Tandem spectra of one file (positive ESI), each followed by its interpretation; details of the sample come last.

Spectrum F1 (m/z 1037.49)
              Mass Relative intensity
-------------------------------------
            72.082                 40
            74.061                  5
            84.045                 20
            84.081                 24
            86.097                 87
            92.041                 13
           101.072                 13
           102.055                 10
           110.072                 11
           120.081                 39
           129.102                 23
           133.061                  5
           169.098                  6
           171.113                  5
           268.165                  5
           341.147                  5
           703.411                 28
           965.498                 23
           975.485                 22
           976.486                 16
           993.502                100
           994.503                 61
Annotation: Small ions: 171.113 C8H15N2O2+, 169.098 C8H13N2O2+, 102.055 C4H8NO2+, 101.072 C4H9N2O+, 86.097 C5H12N+, 84.081 C5H10N+, 84.045 C4H6NO+, 74.061 C3H8NO+, 72.082 C4H10N+. Retention 462 s.

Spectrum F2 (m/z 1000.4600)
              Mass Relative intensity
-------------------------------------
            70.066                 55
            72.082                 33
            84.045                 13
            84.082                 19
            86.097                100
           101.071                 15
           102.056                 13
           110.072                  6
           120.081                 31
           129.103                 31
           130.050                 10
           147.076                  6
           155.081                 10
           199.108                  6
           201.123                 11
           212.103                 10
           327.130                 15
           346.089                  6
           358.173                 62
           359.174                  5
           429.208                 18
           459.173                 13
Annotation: Small ions: 147.076 C5H11N2O3+, 130.050 C5H8NO3+, 102.056 C4H8NO2+, 101.071 C4H9N2O+, 86.097 C5H12N+, 84.082 C5H10N+, 84.045 C4H6NO+, 72.082 C4H10N+, 70.066 C4H8N+. Retention 462 s.

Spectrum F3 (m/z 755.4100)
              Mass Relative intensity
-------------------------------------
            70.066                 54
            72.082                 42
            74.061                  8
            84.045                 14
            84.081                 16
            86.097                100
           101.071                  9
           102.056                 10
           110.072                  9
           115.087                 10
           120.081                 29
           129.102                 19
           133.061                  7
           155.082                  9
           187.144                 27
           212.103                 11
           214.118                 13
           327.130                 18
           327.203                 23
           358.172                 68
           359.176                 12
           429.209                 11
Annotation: Small ions: 115.087 C5H11N2O+, 110.072 C5H8N3+, 102.056 C4H8NO2+, 101.071 C4H9N2O+, 86.097 C5H12N+, 84.081 C5H10N+, 84.045 C4H6NO+, 74.061 C3H8NO+, 72.082 C4H10N+, 70.066 C4H8N+. Retention 462 s.

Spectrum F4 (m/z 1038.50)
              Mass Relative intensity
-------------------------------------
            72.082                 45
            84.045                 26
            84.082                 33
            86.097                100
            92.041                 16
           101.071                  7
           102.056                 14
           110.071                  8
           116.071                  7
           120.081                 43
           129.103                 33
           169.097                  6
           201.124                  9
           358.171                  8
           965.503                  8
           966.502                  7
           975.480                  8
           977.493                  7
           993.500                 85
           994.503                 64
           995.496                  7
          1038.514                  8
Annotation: Small ions: 116.071 C5H10NO2+, 110.071 C5H8N3+, 102.056 C4H8NO2+, 101.071 C4H9N2O+, 86.097 C5H12N+, 84.082 C5H10N+, 84.045 C4H6NO+, 72.082 C4H10N+. Retention 462 s.

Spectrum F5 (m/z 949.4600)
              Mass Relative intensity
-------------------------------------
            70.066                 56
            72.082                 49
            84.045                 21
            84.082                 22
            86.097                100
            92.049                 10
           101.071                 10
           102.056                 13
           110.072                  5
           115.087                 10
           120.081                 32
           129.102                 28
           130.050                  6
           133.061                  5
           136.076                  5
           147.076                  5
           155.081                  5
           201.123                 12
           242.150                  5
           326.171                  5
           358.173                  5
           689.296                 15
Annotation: Small ions: 147.076 C5H11N2O3+, 130.050 C5H8NO3+, 115.087 C5H11N2O+, 110.072 C5H8N3+, 102.056 C4H8NO2+, 101.071 C4H9N2O+, 86.097 C5H12N+, 84.082 C5H10N+, 84.045 C4H6NO+, 72.082 C4H10N+, 70.066 C4H8N+. Retention 463 s.

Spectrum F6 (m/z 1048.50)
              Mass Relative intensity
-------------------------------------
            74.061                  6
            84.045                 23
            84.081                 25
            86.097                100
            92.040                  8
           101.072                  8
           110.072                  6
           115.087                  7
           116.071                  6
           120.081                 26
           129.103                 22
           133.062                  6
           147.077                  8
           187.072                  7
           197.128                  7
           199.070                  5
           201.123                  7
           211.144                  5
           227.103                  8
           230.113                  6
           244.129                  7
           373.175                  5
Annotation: Small ions: 147.077 C5H11N2O3+, 116.071 C5H10NO2+, 115.087 C5H11N2O+, 101.072 C4H9N2O+, 86.097 C5H12N+, 84.081 C5H10N+, 84.045 C4H6NO+, 74.061 C3H8NO+. Retention 463 s.

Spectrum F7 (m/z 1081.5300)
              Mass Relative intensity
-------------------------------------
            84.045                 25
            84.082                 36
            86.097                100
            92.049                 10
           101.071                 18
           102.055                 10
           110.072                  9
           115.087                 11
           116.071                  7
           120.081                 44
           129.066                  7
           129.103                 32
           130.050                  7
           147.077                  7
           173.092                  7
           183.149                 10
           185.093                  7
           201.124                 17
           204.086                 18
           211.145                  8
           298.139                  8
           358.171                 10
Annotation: Small ions: 173.092 C7H13N2O3+, 147.077 C5H11N2O3+, 130.050 C5H8NO3+, 129.066 C5H9N2O2+, 116.071 C5H10NO2+, 115.087 C5H11N2O+, 102.055 C4H8NO2+, 101.071 C4H9N2O+, 86.097 C5H12N+, 84.082 C5H10N+, 84.045 C4H6NO+. Retention 463 s.

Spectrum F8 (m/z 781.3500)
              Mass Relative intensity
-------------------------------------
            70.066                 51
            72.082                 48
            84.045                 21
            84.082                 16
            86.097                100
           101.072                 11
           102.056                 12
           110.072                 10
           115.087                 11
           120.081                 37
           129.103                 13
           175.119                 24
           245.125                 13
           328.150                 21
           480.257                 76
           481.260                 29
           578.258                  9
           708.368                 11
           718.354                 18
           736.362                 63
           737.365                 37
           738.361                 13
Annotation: Small ions: 115.087 C5H11N2O+, 102.056 C4H8NO2+, 101.072 C4H9N2O+, 86.097 C5H12N+, 84.082 C5H10N+, 84.045 C4H6NO+, 72.082 C4H10N+, 70.066 C4H8N+. Retention 464 s.

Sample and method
Species: Nostoc punctiforme
Instrument: Q Exactive
Preparation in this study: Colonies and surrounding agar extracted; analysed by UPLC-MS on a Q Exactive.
Sample: genotype: pks2 knockout; strain: ATCC 29133 (PCC 73102)
Data set: Nostoc punctiforme ATCC 29133
Accession: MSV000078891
